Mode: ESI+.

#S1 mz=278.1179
[84.0436, 47] [C4H6NO+] [84.0801, 13] [C5H10N+] [101.0701, 5] [C4H9N2O+] [104.0522, 20] [C4H10NS+] [110.0705, 8] [C5H8N3+] [122.0270, 8] [C3H8NO2S+] [130.0496, 100] [C5H8NO3+] [131.0491, 8] [C9H7O+] [133.0315, 6] [C5H9O2S+] [137.0460, 4] [142.0326, 4] [C6H8NOS+] [147.0762, 27] [C5H11N2O3+] [147.1135, 4] [C6H15N2O2+] [150.0591, 5] [155.0817, 4] [156.0680, 4] [175.1175, 5] [177.0332, 9] [C5H9N2O3S+] [185.0406, 4] [188.0385, 4] [199.0702, 4] [231.0432, 8]
Assignment: Ion formula probably C10H20N3O4S+. Estimated probability 0.57. Retention 48 s.
Ranked candidates for C10H19N3O4S [M+H]+: H-Met-Gln-OH, CSCCC(N)C(=O)NC(CCC(N)=O)C(=O)O, p=23%; Methionyl-Gamma-glutamate, CSCCC(N)C(=O)NC(=O)CCC(N)C(=O)O, p=8%; CC(C)(S)C(N)C(=O)NC(CCC(N)=O)C(=O)O, p=4%; none of these, p=65%

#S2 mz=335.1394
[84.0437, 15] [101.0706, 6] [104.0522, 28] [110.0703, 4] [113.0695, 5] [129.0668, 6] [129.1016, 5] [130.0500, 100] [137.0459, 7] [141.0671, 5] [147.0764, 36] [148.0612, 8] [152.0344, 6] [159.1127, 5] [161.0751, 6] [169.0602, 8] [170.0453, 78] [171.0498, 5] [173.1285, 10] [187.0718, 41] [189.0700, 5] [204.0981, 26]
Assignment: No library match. Formula candidates: C12H23N4O5S+ 0.08. Low-mass fragments fit 169.0602 C7H9N2O3+, 130.0500 C5H8NO3+, 101.0706 C4H9N2O+, 84.0437 C4H6NO+. Commonly read as 84.0437 (glutamate or glutamine fragment), though other structures fit. Retention 49 s.

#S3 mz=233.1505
[84.0431, 13] [85.0381, 6] [86.0957, 100] [C5H12N+] [98.0231, 7] [C4H4NO2+] [99.0905, 31] [C5H11N2+] [102.0544, 10] [C4H8NO2+] [109.0779, 5] [110.0232, 17] [C5H4NO2+] [115.0855, 6] [C5H11N2O+] [116.0684, 6] [120.0647, 13] [C4H10NO3+] [124.0871, 39] [127.0872, 18] [C6H11N2O+] [130.0491, 8] [C5H8NO3+] [130.0874, 8] [142.0867, 6] [C7H12NO2+ (C3H9NO2 lost)] [144.0657, 6] [C6H10NO3+ (C4H11NO lost)] [152.0704, 39] [C8H10NO2+ (C2H11NO2 lost)] [158.0902, 5] [173.0953, 6] [175.1185, 8] [187.1113, 5]
Assignment: Ion formula probably C10H21N2O4+. Estimated probability 0.80. Retention 53 s.

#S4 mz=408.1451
[84.0439, 34] [C4H6NO+] [86.0962, 13] [C5H12N+] [101.0698, 11] [C4H9N2O+] [102.0542, 38] [C4H8NO2+] [104.0525, 62] [C4H10NS+] [122.0600, 15] [C7H8NO+] [128.1075, 17] [C7H14NO+] [130.0501, 57] [C5H8NO3+] [136.0764, 10] [C8H10NO+] [140.0704, 16] [C7H10NO2+] [148.0606, 50] [C5H10NO4+] [159.0764, 11] [C6H11N2O3+] [167.0826, 17] [170.0628, 38] [C8H12NOS+] [173.1295, 100] [174.1306, 20] [188.0744, 89] [C8H14NO2S+] [213.0870, 18] [C9H13N2O4+] [233.0956, 65] [C9H17N2O3S+] [241.0818, 62] [C10H13N2O5+] [259.0930, 60] [C10H15N2O6+] [261.0899, 24] [C10H17N2O4S+]
Assignment: C15H26N3O8S+; most likely C15H25N3O8S as [M+H]+. No structure assigned. Estimated probability 0.97. Retention 76 s.
Ranked candidates for C15H25N3O8S [M+H]+: Met-Glu-Glu, CSCCC(N)C(=O)NC(CCC(=O)O)C(=O)NC(CCC(=O)O)C(=O)O, p=45%; none of these, p=55%

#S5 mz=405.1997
[84.0430, 13] [86.0950, 9] [101.0697, 9] [102.0535, 7] [104.0524, 22] [128.1075, 11] [C7H14NO+] [129.1040, 7] [130.0500, 7] [C5H8NO3+] [143.1175, 12] [C7H15N2O+] [145.0605, 7] [C5H9N2O3+] [148.0598, 6] [C5H10NO4+] [159.0772, 10] [167.0824, 6] [173.1284, 100] [C8H17N2O2+] [174.1319, 12] [187.0734, 10] [C10H9N3O+•] [187.1442, 18] [C9H19N2O2+] [188.0734, 18] [201.1236, 15] [C9H17N2O3+] [205.0824, 10] [C7H13N2O5+] [233.0952, 16] [259.0950, 11]
Assignment: C16H29N4O8+; most likely C16H28N4O8 as [M+H]+. No structure assigned. Estimated probability 0.80. Retention 78 s.

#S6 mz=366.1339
[84.0440, 17] [C4H6NO+] [101.0711, 18] [C4H9N2O+] [102.0554, 14] [C4H8NO2+] [104.0518, 27] [C4H10NS+] [126.0565, 20] [129.0664, 56] [C5H9N2O2+] [129.1031, 25] [133.0330, 29] [136.0757, 54] [C8H10NO+] [144.0634, 12] [145.0616, 16] [145.0981, 24] [150.0580, 69] [C5H12NO2S+] [152.0563, 16] [153.0655, 21] [C7H9N2O2+] [154.0516, 18] [C10H6N2+•] [171.0769, 100] [C7H11N2O3+] [189.0870, 62] [C7H13N2O4+] [193.0976, 16] [C10H13N2O2+] [217.0823, 44] [C8H13N2O5+] [219.0806, 18] [C8H15N2O3S+] [265.0865, 32] [C12H15N3O2S+•]
Assignment: [M+H]+ of C13H23N3O7S; probably Thr-Asp-Met, CSCCC(NC(=O)C(CC(=O)O)NC(=O)C(N)C(C)O)C(=O)O or a near isomer. Estimated probability 0.71. Retention 80 s.
Ranked candidates for C13H23N3O7S [M+H]+: Thr-Asp-Met, CSCCC(NC(=O)C(CC(=O)O)NC(=O)C(N)C(C)O)C(=O)O, p=71%; none of these, p=29%

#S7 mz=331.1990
[83.0603, 15] [C4H7N2+] [84.0438, 39] [C4H6NO+] [86.0958, 100] [C5H12N+] [101.0707, 14] [C4H9N2O+] [110.0703, 14] [C5H8N3+] [129.0658, 30] [C5H9N2O2+] [129.1025, 10] [C6H13N2O+] [130.0499, 16] [C5H8NO3+] [132.1009, 11] [C6H14NO2+] [136.0627, 14] [C7H8N2O+•] [141.0665, 10] [C6H9N2O2+] [148.0613, 15] [152.0558, 14] [C4H10NO5+] [152.1063, 10] [C9H14NO+] [157.0600, 10] [C6H9N2O3+] [157.1331, 45] [C8H17N2O+] [169.1336, 19] [C9H17N2O+] [187.1459, 13] [196.1448, 81] [C10H18N3O+] [197.1291, 64] [C10H17N2O2+] [214.1540, 23] [C10H20N3O2+] [215.1400, 15] [C13H17N3+•]
Assignment: C14H27N4O5+; most likely C14H26N4O5 as [M+H]+. No structure assigned. Estimated probability 0.90. Retention 114 s.
Ranked candidates for C14H26N4O5 [M+H]+: Gln-Leu-Ala, CC(C)CC(NC(=O)C(N)CCC(N)=O)C(=O)NC(C)C(=O)O, p=14%; Gln-Ile-Ala, CCC(C)C(NC(=O)C(N)CCC(N)=O)C(=O)NC(C)C(=O)O, p=4%; none of these, p=82%

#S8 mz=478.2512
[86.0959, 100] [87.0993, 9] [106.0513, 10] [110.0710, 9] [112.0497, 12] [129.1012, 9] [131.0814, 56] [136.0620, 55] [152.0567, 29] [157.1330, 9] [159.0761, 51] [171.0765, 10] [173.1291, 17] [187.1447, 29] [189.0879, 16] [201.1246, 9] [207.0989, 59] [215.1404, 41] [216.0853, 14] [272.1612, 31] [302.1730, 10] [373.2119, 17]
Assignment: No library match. No confident formula. Low-mass fragments fit 159.0761 C6H11N2O3+, 131.0814 C5H11N2O2+, 112.0497 C4H6N3O+, 86.0959 C5H12N+. Commonly read as 86.0959 (leucine or isoleucine immonium), though other structures fit. Retention 118 s.

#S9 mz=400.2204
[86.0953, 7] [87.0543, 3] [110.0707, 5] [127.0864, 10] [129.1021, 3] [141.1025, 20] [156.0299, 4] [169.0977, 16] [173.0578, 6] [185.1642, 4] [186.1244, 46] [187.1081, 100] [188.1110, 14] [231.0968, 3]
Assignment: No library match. No confident formula. Low-mass fragments fit 141.1025 C7H13N2O+, 127.0864 C6H11N2O+, 86.0953 C5H12N+. Retention 119 s.

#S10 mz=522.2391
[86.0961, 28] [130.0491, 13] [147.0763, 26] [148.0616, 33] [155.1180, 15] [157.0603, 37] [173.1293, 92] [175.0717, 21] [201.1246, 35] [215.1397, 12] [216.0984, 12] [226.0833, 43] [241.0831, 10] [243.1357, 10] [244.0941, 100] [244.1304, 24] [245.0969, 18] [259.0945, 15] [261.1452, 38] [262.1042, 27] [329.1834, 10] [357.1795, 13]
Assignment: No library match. No confident formula. Low-mass fragments fit 157.0603 C6H9N2O3+, 155.1180 C8H15N2O+, 130.0491 C5H8NO3+, 86.0961 C5H12N+. Commonly read as 86.0961 (leucine or isoleucine immonium), though other structures fit. Retention 122 s.

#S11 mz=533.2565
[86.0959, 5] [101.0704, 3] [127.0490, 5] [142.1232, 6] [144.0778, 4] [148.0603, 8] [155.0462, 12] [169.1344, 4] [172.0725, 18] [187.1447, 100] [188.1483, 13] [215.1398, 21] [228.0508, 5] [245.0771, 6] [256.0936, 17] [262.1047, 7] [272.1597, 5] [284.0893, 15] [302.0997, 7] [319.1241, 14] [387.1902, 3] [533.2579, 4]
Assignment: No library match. No confident formula. Low-mass fragments fit 142.1232 C8H16NO+, 127.0490 C5H7N2O2+, 86.0959 C5H12N+. Retention 124 s.

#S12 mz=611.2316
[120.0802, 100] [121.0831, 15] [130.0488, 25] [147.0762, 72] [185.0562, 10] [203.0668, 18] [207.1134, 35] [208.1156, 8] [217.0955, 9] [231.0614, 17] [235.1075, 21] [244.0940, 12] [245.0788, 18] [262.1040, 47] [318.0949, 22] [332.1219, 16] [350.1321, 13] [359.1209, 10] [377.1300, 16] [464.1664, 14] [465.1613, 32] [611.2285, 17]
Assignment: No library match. No confident formula. Low-mass fragments fit 147.0762 C5H11N2O3+, 130.0488 C5H8NO3+, 120.0802 C8H10N+. Commonly read as 120.0802 (phenylalanine immonium), though other structures fit. Retention 143 s.

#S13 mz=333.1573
[84.0441, 13] [C4H6NO+] [84.0823, 4] [86.0965, 11] [C5H12N+] [87.0569, 7] [102.0555, 7] [C4H8NO2+] [115.0516, 8] [118.0634, 4] [120.0815, 13] [C8H10N+] [129.1038, 9] [130.0639, 19] [C9H8N+] [132.0819, 18] [136.0674, 5] [142.0633, 6] [147.0759, 6] [C5H11N2O3+] [157.0612, 5] [C6H9N2O3+] [159.0919, 100] [C10H11N2+] [160.0956, 10] [166.0880, 5] [170.0609, 46] [185.0550, 7] [C7H9N2O4+] [201.0865, 5] [C8H13N2O4+] [299.0981, 5]
Assignment: [M+H]+ of C16H20N4O4; a weak lead is tryptophylglutamine, NC(=O)CCC(NC(=O)C(N)Cc1c[nH]c2ccccc12)C(=O)O or something close to it. Likely class: Carboxylic acids and derivatives. Estimated probability 0.51. Retention 144 s.
Ranked candidates for C16H20N4O4 [M+H]+: tryptophylglutamine, NC(=O)CCC(NC(=O)C(N)Cc1c[nH]c2ccccc12)C(=O)O, p=51%; Tryptophyl-Gamma-glutamate, NC(CCC(=O)NC(=O)C(N)Cc1c[nH]c2ccccc12)C(=O)O, p=3%; none of these, p=46%

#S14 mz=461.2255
[84.0438, 10] [C4H6NO+] [86.0966, 42] [C5H12N+] [102.0543, 26] [C4H8NO2+] [126.0654, 8] [C5H8N3O+] [130.0479, 9] [148.0594, 12] [C5H10NO4+] [155.0808, 17] [C7H11N2O2+] [167.0818, 13] [C8H11N2O2+] [195.0763, 9] [C9H11N2O3+] [201.0880, 100] [201.1240, 43] [C9H17N2O3+] [213.0887, 19] [C12H11N3O+•] [215.1398, 77] [C10H19N2O3+] [216.1430, 12] [217.1193, 9] [219.0983, 14] [C8H15N2O5+] [231.0949, 9] [235.0947, 13] [241.0786, 13] [243.1351, 35] [C14H17N3O+•] [244.1364, 10] [259.0912, 14] [C10H15N2O6+]
Assignment: Ion formula probably C19H33N4O9+. Estimated probability 0.56. Retention 146 s.
Ranked candidates for C19H32N4O9 [M+H]+: CCC(C)C(N)C(=O)NC(CCC(=O)O)C(=O)NC(C(=O)NC(C=O)CC(=O)O)C(C)O, p=15%; none of these, p=85%

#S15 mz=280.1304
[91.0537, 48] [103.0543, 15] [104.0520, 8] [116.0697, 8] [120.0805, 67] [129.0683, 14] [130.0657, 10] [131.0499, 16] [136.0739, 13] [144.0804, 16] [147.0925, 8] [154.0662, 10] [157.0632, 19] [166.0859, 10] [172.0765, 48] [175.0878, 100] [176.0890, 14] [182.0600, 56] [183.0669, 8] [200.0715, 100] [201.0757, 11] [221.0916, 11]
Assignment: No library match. No confident formula. Low-mass fragments fit 144.0804 C10H10N+, 130.0657 C9H8N+, 120.0805 C8H10N+, 116.0697 C5H10NO2+, 103.0543 C8H7+, 91.0537 C7H7+. Commonly read as 120.0805 (phenylalanine immonium), 91.0537 (benzyl or tropylium), though other structures fit. Retention 155 s.

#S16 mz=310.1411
[84.0444, 3] [84.0801, 9] [C5H10N+] [87.0536, 4] [110.0713, 7] [C5H8N3+] [117.0673, 3] [120.0807, 100] [C8H10N+] [121.0289, 3] [121.0828, 7] [127.0489, 3] [129.1035, 4] [136.0737, 9] [144.0808, 14] [C10H10N+] [145.0845, 4] [156.1046, 5] [162.0931, 15] [166.0867, 11] [C9H12NO2+] [175.1171, 6] [207.1135, 24] [C11H15N2O2+] [223.1081, 3]
Assignment: [M+H]+ of C14H19N3O5; probably Ser-Phe-Gly, NC(CO)C(=O)NC(Cc1ccccc1)C(=O)NCC(=O)O or a near isomer. Estimated probability 0.73. Retention 163 s.
Ranked candidates for C14H19N3O5 [M+H]+: Ser-Phe-Gly, NC(CO)C(=O)NC(Cc1ccccc1)C(=O)NCC(=O)O, p=73%; none of these, p=27%

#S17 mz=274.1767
[83.0596, 8] [C4H7N2+] [84.0434, 5] [C4H6NO+] [86.0957, 17] [C5H12N+] [91.0534, 6] [C7H7+] [110.0720, 11] [115.0868, 5] [C5H11N2O+] [118.0887, 8] [119.0466, 5] [120.0809, 7] [C8H10N+] [129.1020, 100] [C6H13N2O+] [132.0990, 11] [136.0735, 8] [175.1205, 9] [203.1399, 4] [251.1530, 5]
Assignment: C12H24N3O4+; most likely C12H23N3O4 as [M+H]+. No structure assigned. This scan alone may not settle the call. Estimated probability 0.92. Retention 168 s.

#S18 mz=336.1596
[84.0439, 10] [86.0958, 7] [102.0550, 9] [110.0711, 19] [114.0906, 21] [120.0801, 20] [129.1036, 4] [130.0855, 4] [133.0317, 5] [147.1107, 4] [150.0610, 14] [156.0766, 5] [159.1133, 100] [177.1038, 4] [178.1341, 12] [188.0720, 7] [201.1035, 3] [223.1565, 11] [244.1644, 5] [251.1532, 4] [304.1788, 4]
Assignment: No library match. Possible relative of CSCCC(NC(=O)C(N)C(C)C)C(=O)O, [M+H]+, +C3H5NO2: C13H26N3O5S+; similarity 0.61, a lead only. Formula candidates: C13H26N3O5S+ 0.12. Low-mass fragments fit 120.0801 C8H10N+, 102.0550 C4H8NO2+, 86.0958 C5H12N+, 84.0439 C4H6NO+. Commonly read as 120.0801 (phenylalanine immonium), though other structures fit. Retention 176 s.

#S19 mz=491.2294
[84.0445, 10] [C4H6NO+] [104.0520, 24] [C4H10NS+] [110.0701, 19] [C5H8N3+] [129.0657, 10] [C5H9N2O2+] [130.0494, 36] [C5H8NO3+] [147.0760, 30] [C5H11N2O3+] [152.0569, 100] [C5H6N5O+] [156.0779, 15] [157.0974, 16] [C7H13N2O2+] [161.0733, 16] [C6H13N2OS+] [170.0458, 24] [187.0712, 26] [187.1442, 17] [C9H19N2O2+] [201.1250, 16] [C12H15N3+•] [203.1035, 9] [C9H11N6+] [204.0984, 46] [205.1005, 10] [215.1396, 11] [C10H19N2O3+] [241.0831, 10] [C11H9N6O+] [242.1161, 9] [257.1394, 12] [259.0930, 17]
Assignment: Ion formula probably C19H35N6O7S+. Estimated probability 0.67. Retention 177 s.
Ranked candidates for C19H34N6O7S [M+H]+: CSCCC(NC(=O)CNC(=O)C(N)C(C)C)C(=O)NCC(=O)NC(CCC(N)=O)C(=O)O, p=40%; none of these, p=60%

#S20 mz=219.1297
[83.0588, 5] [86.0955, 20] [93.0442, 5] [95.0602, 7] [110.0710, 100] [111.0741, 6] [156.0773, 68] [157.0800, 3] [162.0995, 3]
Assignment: The ion at 110.0710 would be the monomer if this is a proton-bound dimer. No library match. No confident formula. Retention 179 s.

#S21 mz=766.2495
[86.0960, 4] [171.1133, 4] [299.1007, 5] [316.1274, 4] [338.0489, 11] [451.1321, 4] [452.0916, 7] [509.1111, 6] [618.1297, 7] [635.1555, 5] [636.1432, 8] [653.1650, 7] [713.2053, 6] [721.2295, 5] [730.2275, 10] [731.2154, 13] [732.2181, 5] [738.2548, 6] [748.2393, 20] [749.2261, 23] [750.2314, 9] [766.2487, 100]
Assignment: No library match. No confident formula. Losses from the precursor: 2 H2O to 730.2275. Low-mass fragments fit 86.0960 C5H12N+. Commonly read as 86.0960 (leucine or isoleucine immonium), though other structures fit. Retention 186 s.

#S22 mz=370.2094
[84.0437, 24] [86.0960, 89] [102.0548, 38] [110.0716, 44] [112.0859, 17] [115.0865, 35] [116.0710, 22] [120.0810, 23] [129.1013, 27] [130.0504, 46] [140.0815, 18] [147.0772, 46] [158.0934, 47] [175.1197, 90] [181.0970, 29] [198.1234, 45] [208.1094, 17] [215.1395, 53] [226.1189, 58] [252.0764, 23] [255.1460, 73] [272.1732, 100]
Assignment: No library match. Formula candidates: C16H28N5O5+ 0.11. Low-mass fragments fit 130.0504 C5H8NO3+, 120.0810 C8H10N+, 116.0710 C5H10NO2+, 115.0865 C5H11N2O+, 112.0859 C5H10N3+, 102.0548 C4H8NO2+, 86.0960 C5H12N+, 84.0437 C4H6NO+. Commonly read as 120.0810 (phenylalanine immonium), 86.0960 (leucine or isoleucine immonium), 84.0437 (glutamate or glutamine fragment), though other structures fit. Retention 186 s.

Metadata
Species: Kyphosus hawaiiensis
Acquired on: maXis
Preparation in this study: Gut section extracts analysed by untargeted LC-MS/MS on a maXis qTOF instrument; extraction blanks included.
Study design: Untargeted metabolomics of gut sections from Kyphosus fish fed monodiets of seaweeds (Sargassum, Gracilaria or a mixture) in captivity, compared with wild-caught fish. The design compares diets and gut sections.
Setting: wild-caught
Material: pyloric caeca
Treatment: wild diet
Data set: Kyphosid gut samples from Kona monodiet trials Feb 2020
